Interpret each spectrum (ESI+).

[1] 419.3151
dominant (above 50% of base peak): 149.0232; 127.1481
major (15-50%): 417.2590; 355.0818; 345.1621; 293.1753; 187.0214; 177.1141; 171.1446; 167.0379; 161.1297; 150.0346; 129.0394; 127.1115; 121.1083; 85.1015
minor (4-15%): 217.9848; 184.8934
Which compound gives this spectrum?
Fragments: 293.1753 C17H25O4+, 149.0232 C8H5O3+, 127.1481 C9H19+, 85.1015 C6H13+. Ion formula probably C26H43O4+. Much of the strong signal is not assigned to this ion. Eluted at 530 s.

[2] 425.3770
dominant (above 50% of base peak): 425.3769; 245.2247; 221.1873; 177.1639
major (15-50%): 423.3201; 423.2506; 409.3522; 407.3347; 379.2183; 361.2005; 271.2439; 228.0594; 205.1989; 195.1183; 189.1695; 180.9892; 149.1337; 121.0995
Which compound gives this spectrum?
Ion formula probably C30H49O+. This scan alone may not settle the call. Much of the strong signal is not assigned to this ion. Eluted at 497 s.

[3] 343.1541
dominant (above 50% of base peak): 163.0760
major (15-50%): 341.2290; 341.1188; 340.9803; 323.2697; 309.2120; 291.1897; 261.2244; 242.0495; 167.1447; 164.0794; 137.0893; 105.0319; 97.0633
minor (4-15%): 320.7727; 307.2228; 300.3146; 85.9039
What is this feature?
[M+H]+ of C20H22O5; probably Di(propylene glycol) dibenzoate, CC(COCC(C)OC(=O)c1ccccc1)OC(=O)c1ccccc1 or a near isomer. Much of the strong signal is not assigned to this ion. Eluted at 500 s.

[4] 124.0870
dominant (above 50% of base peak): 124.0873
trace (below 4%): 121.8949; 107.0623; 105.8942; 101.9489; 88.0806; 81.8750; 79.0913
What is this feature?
C6H10N3+; most likely C6H9N3 as [M+H]+. No structure assigned. Eluted at 560 s.

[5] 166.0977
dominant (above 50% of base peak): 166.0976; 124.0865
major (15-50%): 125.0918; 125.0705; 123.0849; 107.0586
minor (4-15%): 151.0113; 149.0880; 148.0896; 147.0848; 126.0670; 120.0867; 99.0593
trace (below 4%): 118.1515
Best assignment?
Precursor loses C2H2O to 124.0865. Fragment formulas: 125.0705 C6H9N2O+, 124.0865 C6H10N3+. Ion formula probably C8H12N3O+. Eluted at 575 s.

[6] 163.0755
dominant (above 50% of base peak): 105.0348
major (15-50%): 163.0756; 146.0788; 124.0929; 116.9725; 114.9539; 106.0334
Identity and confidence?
C10H11O2+; most likely C10H10O2 as [M+H]+. No structure assigned. Eluted at 582 s.

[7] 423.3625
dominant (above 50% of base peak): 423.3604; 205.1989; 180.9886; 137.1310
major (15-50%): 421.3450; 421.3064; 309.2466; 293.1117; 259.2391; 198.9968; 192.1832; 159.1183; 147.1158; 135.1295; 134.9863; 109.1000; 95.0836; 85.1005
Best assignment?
Ion formula probably C30H47O+. This scan alone may not settle the call. Much of the strong signal is not assigned to this ion. Eluted at 506 s.

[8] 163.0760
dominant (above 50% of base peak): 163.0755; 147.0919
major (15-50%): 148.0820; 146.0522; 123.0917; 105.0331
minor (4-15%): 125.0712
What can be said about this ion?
Ion formula probably C10H11O2+. Eluted at 593 s.

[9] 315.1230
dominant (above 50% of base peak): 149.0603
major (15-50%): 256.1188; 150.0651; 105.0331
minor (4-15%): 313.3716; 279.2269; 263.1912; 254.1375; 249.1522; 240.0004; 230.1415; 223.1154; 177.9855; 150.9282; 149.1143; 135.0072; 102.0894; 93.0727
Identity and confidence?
[M+H]+ of C18H18O5; best candidate, uncertain: Diethylene glycol dibenzoate, O=C(OCCOCCOC(=O)c1ccccc1)c1ccccc1. Eluted at 560 s.
Structure candidates for C18H18O5 [M+H]+, most likely first: Diethylene glycol dibenzoate, O=C(OCCOCCOC(=O)c1ccccc1)c1ccccc1, p=0.57; none of these, p=0.43

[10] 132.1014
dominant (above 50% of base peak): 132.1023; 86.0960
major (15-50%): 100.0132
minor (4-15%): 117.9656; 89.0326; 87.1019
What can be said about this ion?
Precursor loses CH2O2 to 86.0960. Ion formula probably C6H14NO2+. Likely class: Carboxylic acids and derivatives. Eluted at 506 s.
Structure candidates for C6H13NO2 [M+H]+, most likely first: Leucine, CC(C)CC(N)C(=O)O, p=0.26; none of these, p=0.74

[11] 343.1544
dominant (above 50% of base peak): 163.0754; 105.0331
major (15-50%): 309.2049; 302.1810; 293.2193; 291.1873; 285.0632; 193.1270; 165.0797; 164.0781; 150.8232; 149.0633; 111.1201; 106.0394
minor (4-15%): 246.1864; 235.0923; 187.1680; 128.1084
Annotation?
Fragment formulas: 163.0754 C10H11O2+, 105.0331 C7H5O+. [M+H]+ of C20H22O5; probably Di(propylene glycol) dibenzoate, CC(COCC(C)OC(=O)c1ccccc1)OC(=O)c1ccccc1 or a near isomer. Much of the strong signal is not assigned to this ion. Eluted at 497 s.

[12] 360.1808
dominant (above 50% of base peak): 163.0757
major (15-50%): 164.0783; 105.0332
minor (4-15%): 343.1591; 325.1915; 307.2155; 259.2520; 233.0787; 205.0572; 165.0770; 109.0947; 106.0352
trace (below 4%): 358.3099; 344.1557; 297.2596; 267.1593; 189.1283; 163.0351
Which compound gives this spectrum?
[M+NH4]+ of C20H22O5; probably Di(propylene glycol) dibenzoate, CC(COCC(C)OC(=O)c1ccccc1)OC(=O)c1ccccc1 or a near isomer. Likely class: Benzene and substituted derivatives. This scan alone may not settle the call. Eluted at 504 s.
Structure candidates for C20H22O5 [M+NH4]+, most likely first: Di(propylene glycol) dibenzoate, CC(COCC(C)OC(=O)c1ccccc1)OC(=O)c1ccccc1, p=0.46; 2-(2-benzoyloxypropoxy)propyl benzoate, CC(COC(=O)c1ccccc1)OCC(C)OC(=O)c1ccccc1, p=0.19; 2-(1-benzoyloxypropan-2-yloxy)propyl benzoate, CC(COC(=O)c1ccccc1)OC(C)COC(=O)c1ccccc1, p=0.09; 3-(3-benzoyloxypropoxy)propyl benzoate, O=C(OCCCOCCCOC(=O)c1ccccc1)c1ccccc1, p=0.08; none of these, p=0.18

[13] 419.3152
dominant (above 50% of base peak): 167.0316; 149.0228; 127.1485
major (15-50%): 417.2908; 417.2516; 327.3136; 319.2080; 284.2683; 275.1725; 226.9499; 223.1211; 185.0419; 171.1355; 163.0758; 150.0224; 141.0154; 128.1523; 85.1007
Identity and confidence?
Small ions: 127.1485 C9H19+, 85.1007 C6H13+. Eluted at 531 s.

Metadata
Organism or sample type: Homo sapiens
Instrument: maXis
Preparation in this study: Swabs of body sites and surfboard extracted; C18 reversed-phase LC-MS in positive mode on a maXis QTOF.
This injection: material: skin swab: Foot; method: C18 reversed phase, positive mode, maXis
Dataset: Surferbiome Ireland
